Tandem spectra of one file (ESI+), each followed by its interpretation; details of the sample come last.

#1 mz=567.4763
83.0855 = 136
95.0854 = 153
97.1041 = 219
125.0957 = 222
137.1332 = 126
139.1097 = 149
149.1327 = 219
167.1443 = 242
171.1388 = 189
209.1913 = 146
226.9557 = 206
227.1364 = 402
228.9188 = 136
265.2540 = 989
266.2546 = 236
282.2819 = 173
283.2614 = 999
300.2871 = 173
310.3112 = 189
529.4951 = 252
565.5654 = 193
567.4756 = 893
Small ions: 149.1327 C11H17+, 137.1332 C10H17+, 95.0854 C7H11+, 83.0855 C6H11+. No confident formula. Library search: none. Eluted at 11.0 min.

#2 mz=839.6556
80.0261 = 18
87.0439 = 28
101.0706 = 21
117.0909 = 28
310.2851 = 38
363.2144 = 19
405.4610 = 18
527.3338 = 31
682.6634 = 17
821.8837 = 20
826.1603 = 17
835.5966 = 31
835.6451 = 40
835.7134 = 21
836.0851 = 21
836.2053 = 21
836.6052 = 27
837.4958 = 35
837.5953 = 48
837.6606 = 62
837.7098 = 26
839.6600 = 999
Small ions: 117.0909 C6H13O2+, 101.0706 C4H9N2O+, 87.0439 C4H7O2+. No confident formula. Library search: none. Eluted at 10.6 min.

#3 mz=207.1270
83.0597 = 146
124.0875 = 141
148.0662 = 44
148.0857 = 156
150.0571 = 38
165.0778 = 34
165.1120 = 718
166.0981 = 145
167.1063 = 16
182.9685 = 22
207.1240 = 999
No confident formula. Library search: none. Eluted at 10.1 min.

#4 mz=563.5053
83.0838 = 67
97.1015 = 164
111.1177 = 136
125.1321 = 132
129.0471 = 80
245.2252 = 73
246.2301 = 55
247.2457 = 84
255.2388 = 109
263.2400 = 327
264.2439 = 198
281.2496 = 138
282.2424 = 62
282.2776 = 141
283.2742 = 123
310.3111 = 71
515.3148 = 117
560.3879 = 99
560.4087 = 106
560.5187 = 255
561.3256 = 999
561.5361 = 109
Small ions: 125.1321 C9H17+, 97.1015 C7H13+. No confident formula. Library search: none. Eluted at 10.4 min.

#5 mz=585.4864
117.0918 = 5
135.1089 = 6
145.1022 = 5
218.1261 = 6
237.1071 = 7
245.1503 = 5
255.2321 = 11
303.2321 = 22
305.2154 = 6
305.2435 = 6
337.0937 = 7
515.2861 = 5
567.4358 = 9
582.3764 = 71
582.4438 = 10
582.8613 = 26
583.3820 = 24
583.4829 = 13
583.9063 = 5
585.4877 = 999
Ion formula probably C38H65O4+. This scan alone may not settle the call. Eluted at 10.4 min.

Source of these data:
Organism or sample type: Homo sapiens
Acquired on: maXis
Preparation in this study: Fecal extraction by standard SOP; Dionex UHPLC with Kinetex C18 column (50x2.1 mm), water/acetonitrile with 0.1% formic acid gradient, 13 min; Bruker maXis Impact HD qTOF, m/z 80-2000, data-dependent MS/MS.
Material: feces
Data set: Danone fermentation study
Tags: fecal, fermentation, fermented foods
